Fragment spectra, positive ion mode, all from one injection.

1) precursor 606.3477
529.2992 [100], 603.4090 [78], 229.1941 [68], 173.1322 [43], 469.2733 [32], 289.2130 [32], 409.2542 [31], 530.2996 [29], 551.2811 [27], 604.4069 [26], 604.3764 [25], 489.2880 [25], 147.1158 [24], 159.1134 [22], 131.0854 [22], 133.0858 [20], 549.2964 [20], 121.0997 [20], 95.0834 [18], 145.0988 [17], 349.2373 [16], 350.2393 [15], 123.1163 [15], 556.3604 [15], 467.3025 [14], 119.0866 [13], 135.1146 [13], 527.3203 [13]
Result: Best ion formula, uncertain: C29H52NO12+. A better scan would help confirm this. Elutes at 362 s.
Peak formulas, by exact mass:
  121.0997 C9H13+
  123.1163 C9H15+
  131.0854 C10H11+
  133.0858 C6H13O3+
  147.1158 C11H15+
  173.1322 C13H17+
  229.1941 C17H25+
  289.2130 C19H29O2+
  349.2373 C21H33O4+
  409.2542 C23H37O6+
  489.2880 C21H45O12+
  527.3203 C28H47O9+ (CH5NO3 lost)
  529.2992 C27H45O10+ (C2H7NO2 lost)

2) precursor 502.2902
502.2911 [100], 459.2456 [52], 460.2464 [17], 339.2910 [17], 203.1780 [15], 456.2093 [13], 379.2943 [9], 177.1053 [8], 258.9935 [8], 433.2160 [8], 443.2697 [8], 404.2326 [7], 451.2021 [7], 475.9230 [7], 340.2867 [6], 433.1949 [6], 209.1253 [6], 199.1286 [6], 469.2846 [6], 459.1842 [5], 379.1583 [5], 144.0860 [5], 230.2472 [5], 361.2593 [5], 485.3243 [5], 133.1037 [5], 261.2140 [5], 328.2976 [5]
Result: A weak lead: LPE 18:1, C23H46NO7P, [M+Na]+. Elutes at 362 s.

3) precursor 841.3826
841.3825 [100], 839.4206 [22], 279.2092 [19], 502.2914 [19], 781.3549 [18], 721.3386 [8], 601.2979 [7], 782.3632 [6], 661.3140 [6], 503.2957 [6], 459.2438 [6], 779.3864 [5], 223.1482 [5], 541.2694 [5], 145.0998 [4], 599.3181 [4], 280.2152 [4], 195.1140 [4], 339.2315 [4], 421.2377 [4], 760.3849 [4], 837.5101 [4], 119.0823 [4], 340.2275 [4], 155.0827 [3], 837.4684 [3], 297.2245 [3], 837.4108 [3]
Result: Best ion formula, uncertain: C39H62NaO18+. This ion alone may not settle the call. Elutes at 363 s.
Peak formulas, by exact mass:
  145.0998 C11H13+
  223.1482 C17H19+
  279.2092 C21H27+
  339.2315 C23H31O2+
  421.2377 C18H38NaO9+
  459.2438 C19H39O12+
  502.2914 C29H42O7+•
  661.3140 C33H50NaO12+
  781.3549 C37H58NaO16+ (C2H4O2 lost)
  841.3825 C39H62NaO18+ precursor

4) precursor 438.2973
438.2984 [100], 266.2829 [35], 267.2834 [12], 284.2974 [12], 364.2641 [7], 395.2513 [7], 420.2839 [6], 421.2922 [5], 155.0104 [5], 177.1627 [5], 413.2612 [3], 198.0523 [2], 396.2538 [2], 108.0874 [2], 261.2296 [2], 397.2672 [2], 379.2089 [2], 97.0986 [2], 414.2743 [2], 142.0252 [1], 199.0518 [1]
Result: Likely the lipid LPE O-16:1 (C21H44NO6P, [M+H]+). Elutes at 364 s.
Peak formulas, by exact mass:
  142.0252 C2H9NO4P+
  155.0104 C3H8O5P+
  177.1627 C13H21+
  198.0523 C5H13NO5P+
  199.0518 C9H12O3P+
  266.2829 C18H36N+
  395.2513 C19H40O6P+ (C2H5N lost)
  397.2672 C19H42O6P+ (C2H3N lost)
  420.2839 C21H43NO5P+ (H2O lost)
  438.2984 C21H45NO6P+ precursor

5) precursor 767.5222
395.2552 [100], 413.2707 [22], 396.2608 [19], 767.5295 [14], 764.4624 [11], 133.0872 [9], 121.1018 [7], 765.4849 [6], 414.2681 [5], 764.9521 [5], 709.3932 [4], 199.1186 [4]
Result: Best ion formula, uncertain: C48H72NaO6+. Elutes at 364 s.

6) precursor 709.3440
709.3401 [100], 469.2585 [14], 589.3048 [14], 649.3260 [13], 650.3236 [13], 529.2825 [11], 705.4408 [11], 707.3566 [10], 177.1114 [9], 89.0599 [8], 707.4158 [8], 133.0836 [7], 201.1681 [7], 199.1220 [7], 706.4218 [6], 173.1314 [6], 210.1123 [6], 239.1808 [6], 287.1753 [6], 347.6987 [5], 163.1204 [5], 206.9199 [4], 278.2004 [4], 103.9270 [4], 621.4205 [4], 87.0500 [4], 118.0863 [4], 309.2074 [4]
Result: Best ion formula, uncertain: C34H54NaO14+. A better scan would help confirm this. Elutes at 366 s.

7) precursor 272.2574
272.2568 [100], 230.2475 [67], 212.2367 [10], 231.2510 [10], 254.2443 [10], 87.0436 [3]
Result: Tentatively N-dodecyl-N-(2-hydroxyethyl)acetamide, CCCCCCCCCCCCN(CCO)C(C)=O or a related isomer (C16H33NO2, [M+H]+). Likely class: Carboxylic acids and derivatives. Elutes at 366 s.
Peak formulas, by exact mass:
  87.0436 C4H7O2+
  212.2367 C14H30N+ (C2H4O2 lost)
  230.2475 C14H32NO+ (C2H2O lost)
  272.2568 C16H34NO2+ precursor
Possible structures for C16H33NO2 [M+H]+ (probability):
  70% N-dodecyl-N-(2-hydroxyethyl)acetamide, CCCCCCCCCCCCN(CCO)C(C)=O
  30% other

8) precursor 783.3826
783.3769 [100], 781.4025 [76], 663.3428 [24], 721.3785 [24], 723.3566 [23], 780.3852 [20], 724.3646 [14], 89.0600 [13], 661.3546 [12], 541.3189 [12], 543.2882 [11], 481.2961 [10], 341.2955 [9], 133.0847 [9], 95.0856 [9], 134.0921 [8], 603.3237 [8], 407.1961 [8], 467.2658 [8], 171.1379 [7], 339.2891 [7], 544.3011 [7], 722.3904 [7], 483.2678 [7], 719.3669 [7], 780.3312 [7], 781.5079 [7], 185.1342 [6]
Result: Neutral losses: C2H4O2 to 723.3566. Low-mass fragments fit 171.1379 C10H19O2+, 95.0856 C7H11+, 89.0600 C4H9O2+. Commonly read as 89.0600 (polyethylene glycol unit), though other structures fit. Elutes at 367 s.

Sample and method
Sample origin: Homo sapiens
Instrument: maXis impact HD
Study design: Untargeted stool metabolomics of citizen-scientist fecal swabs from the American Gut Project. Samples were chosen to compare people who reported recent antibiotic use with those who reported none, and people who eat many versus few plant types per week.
Extract: 90% ethanol-water
Material: stool (fecal swab)
Method: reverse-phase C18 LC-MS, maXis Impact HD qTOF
Dataset: American Gut Phase 1 - Metabolomics
Keywords: human, stool, fecal, metabolome
Repository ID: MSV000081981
